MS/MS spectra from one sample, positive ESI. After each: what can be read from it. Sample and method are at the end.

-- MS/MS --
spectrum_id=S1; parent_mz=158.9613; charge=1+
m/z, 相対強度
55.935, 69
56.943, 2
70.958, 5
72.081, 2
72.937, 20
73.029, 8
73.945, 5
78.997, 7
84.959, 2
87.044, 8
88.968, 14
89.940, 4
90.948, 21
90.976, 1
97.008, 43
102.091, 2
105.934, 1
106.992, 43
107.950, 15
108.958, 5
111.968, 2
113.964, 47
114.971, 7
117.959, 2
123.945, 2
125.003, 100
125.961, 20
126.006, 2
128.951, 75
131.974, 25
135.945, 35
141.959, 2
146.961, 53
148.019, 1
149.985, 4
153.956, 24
Reads as inorganic or metal-containing ion. Estimated probability 0.80. Elutes at 3.1 min.

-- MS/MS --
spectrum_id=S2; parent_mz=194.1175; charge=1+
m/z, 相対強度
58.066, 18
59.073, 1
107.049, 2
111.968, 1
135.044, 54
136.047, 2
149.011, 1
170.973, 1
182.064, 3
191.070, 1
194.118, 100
Tentatively (4-carboxyphenyl)methyl-trimethylazanium, C[N+](C)(C)Cc1ccc(C(=O)O)cc1 (C11H16NO2, [M]+). Estimated probability 0.58. Elutes at 3.1 min.
Assigned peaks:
  58.066 C3H8N+
  135.044 C8H7O2+ (loss of C3H9N)
  194.118 C11H16NO2+ precursor
Structure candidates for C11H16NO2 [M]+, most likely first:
  (4-carboxyphenyl)methyl-trimethylazanium, C[N+](C)(C)Cc1ccc(C(=O)O)cc1 (0.58)
  (3-carboxyphenyl)methyl-trimethylazanium, C[N+](C)(C)Cc1cccc(C(=O)O)c1 (0.06)
  something else (0.36)

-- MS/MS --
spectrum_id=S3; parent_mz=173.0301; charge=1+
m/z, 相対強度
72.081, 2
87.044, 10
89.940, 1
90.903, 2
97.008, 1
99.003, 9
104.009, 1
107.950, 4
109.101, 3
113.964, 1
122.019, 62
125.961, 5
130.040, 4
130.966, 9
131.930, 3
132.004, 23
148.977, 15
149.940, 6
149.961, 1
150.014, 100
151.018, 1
Reads as inorganic or metal-containing ion. This scan alone may not settle the call. Estimated probability 0.78. Elutes at 3.1 min.

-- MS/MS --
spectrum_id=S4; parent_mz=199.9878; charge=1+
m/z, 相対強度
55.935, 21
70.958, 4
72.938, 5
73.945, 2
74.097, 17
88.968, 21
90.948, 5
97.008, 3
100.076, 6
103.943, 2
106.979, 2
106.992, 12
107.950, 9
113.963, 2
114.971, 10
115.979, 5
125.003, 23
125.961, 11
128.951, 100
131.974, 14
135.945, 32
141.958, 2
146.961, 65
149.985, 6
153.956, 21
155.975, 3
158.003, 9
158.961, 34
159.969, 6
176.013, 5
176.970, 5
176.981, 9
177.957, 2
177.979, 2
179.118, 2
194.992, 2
Reads as inorganic or metal-containing ion. Estimated probability 0.80. Elutes at 3.2 min.

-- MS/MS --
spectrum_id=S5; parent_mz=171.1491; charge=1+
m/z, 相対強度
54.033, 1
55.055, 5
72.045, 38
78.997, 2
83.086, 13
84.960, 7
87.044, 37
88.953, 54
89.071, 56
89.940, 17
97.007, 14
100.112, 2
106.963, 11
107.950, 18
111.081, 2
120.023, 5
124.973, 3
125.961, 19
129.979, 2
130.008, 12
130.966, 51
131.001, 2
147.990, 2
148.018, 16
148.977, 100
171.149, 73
Likely formula C9H18N2O ([M+H]+, ion C9H19N2O+). Much of the strong signal is not assigned to this ion. Elutes at 3.2 min.

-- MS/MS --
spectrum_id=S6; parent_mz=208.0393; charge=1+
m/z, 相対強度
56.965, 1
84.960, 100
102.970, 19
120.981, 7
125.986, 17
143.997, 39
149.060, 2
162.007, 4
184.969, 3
Likely calcium adduct ion: CaC7H10N3O2+. Estimated probability 0.80. Elutes at 3.2 min.

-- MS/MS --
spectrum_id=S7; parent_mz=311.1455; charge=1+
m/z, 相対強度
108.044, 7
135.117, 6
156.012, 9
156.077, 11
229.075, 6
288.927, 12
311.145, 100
The ion is C14H24NaO6+. Another ion of the same compound would help confirm this. Elutes at 3.2 min.

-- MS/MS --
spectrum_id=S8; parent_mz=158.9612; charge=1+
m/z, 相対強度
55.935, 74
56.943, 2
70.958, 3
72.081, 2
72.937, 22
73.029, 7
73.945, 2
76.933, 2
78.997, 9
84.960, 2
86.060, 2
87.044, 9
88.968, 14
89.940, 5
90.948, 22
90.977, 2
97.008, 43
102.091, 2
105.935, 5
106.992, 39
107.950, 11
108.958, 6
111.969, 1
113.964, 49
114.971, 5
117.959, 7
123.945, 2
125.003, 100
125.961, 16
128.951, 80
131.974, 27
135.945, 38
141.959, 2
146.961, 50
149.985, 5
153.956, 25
Reads as inorganic or metal-containing ion. Estimated probability 0.80. Elutes at 3.3 min.

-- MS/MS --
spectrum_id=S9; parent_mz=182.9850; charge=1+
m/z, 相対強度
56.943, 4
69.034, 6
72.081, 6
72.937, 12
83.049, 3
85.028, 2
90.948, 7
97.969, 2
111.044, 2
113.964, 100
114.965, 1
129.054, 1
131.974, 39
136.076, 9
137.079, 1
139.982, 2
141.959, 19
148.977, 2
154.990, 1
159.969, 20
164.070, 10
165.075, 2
Reads as inorganic or metal-containing ion. Estimated probability 0.80. Elutes at 3.4 min.

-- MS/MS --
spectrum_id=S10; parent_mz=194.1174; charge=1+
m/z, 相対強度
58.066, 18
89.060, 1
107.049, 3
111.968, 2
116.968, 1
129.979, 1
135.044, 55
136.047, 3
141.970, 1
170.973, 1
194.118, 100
Tentatively (4-carboxyphenyl)methyl-trimethylazanium, C[N+](C)(C)Cc1ccc(C(=O)O)cc1 (C11H16NO2, [M]+). Estimated probability 0.58. Elutes at 3.5 min.
Assigned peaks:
  58.066 C3H8N+
  107.049 C7H7O+ (loss of C4H9NO)
  135.044 C8H7O2+ (loss of C3H9N)
  194.118 C11H16NO2+ precursor
Structure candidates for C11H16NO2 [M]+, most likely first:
  (4-carboxyphenyl)methyl-trimethylazanium, C[N+](C)(C)Cc1ccc(C(=O)O)cc1 (0.58)
  (3-carboxyphenyl)methyl-trimethylazanium, C[N+](C)(C)Cc1cccc(C(=O)O)c1 (0.06)
  something else (0.36)

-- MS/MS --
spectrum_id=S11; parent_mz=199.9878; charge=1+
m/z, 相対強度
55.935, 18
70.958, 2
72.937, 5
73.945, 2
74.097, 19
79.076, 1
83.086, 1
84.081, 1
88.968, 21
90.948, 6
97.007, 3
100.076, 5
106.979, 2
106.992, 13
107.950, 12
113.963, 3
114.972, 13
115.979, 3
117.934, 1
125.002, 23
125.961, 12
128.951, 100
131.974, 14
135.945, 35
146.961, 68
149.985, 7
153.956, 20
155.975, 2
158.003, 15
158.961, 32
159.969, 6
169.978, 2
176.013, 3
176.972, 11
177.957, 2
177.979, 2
Reads as inorganic or metal-containing ion. Estimated probability 0.80. Elutes at 3.6 min.

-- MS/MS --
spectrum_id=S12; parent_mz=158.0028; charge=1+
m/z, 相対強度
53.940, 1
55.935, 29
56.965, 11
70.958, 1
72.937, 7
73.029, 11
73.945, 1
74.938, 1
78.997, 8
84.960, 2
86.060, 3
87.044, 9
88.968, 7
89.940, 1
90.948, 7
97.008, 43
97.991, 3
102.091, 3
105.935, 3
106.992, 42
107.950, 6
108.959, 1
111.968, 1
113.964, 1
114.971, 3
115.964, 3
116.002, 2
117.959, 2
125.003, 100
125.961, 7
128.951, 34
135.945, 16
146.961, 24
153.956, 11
No confident formula. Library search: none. Elutes at 3.6 min.

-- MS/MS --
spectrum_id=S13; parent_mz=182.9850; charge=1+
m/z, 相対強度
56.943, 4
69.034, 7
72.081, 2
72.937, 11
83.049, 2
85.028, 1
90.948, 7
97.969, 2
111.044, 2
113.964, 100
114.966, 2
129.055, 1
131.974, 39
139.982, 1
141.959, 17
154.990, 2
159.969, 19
Reads as inorganic or metal-containing ion. Estimated probability 0.80. Elutes at 3.6 min.

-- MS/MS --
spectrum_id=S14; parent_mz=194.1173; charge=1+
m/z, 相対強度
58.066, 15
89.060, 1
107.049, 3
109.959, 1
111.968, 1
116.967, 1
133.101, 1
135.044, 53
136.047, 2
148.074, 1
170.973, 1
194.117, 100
Tentatively (4-carboxyphenyl)methyl-trimethylazanium, C[N+](C)(C)Cc1ccc(C(=O)O)cc1 (C11H16NO2, [M]+). Estimated probability 0.58. Elutes at 3.7 min.
Assigned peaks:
  58.066 C3H8N+
  107.049 C7H7O+ (loss of C4H9NO)
  135.044 C8H7O2+ (loss of C3H9N)
  194.117 C11H16NO2+ precursor
Structure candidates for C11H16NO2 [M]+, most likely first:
  (4-carboxyphenyl)methyl-trimethylazanium, C[N+](C)(C)Cc1ccc(C(=O)O)cc1 (0.58)
  (3-carboxyphenyl)methyl-trimethylazanium, C[N+](C)(C)Cc1cccc(C(=O)O)c1 (0.06)
  something else (0.36)

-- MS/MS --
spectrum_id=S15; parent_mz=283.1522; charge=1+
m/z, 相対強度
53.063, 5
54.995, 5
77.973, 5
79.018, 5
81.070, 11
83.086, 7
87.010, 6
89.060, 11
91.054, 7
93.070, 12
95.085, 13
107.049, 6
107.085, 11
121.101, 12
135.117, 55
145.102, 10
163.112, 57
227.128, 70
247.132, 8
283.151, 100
Losses from the precursor: 2 H2O to 247.132. Low-mass fragments fit 163.112 C11H15O+, 145.102 C11H13+, 135.117 C10H15+, 121.101 C9H13+, 107.085 C8H11+, 107.049 C7H7O+, 95.085 C7H11+, 93.070 C7H9+, 91.054 C7H7+, 89.060 C4H9O2+, 83.086 C6H11+, 81.070 C6H9+, 79.018 C5H3O+. Often a marker: 89.060 (polyethylene glycol unit); isomers are possible. No confident formula. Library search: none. Elutes at 3.7 min.

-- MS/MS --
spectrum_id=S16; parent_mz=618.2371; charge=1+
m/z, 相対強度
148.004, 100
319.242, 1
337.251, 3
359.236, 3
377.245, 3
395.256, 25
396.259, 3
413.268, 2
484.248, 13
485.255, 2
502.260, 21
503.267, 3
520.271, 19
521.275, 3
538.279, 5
Tentatively 3-Sulfocholyltaurine, CC(CCC(=O)NCCS(=O)(=O)O)C1CCC2C3C(O)CC4CC(OS(=O)(=O)O)CCC4(C)C3CC(O)C12C or a related isomer (C26H45NO10S2, [M+Na]+). Class: Steroids and steroid derivatives. Estimated probability 0.52. Elutes at 3.7 min.
Assigned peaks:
  502.260 C25H42O8S+•
  520.271 C26H43NNaO6S+ (loss of H2O4S)
  538.279 C26H45NNaO7S+ (loss of SO3)
Structure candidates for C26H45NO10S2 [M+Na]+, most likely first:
  3-Sulfocholyltaurine, CC(CCC(=O)NCCS(=O)(=O)O)C1CCC2C3C(O)CC4CC(OS(=O)(=O)O)CCC4(C)C3CC(O)C12C (0.14)
  CC(CCC(=O)NCCS(=O)(=O)O)C1CCC2C3C(OS(=O)(=O)O)CC4CC(O)CCC4(C)C3CC(O)C12C (0.09)
  CC(CCC(=O)NCCS(=O)(=O)O)C1CCC2C3C(OS(=O)(=O)O)C(O)C4CC(O)CCC4(C)C3CCC12C (0.07)
  something else (0.70)

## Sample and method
Species: Mus musculus
Mass spectrometer: Q Exactive
Preparation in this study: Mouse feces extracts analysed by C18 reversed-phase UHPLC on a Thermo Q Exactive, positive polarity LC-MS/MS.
Material: feces
Medium: high-fat diet
Project: SEED - Fpr1
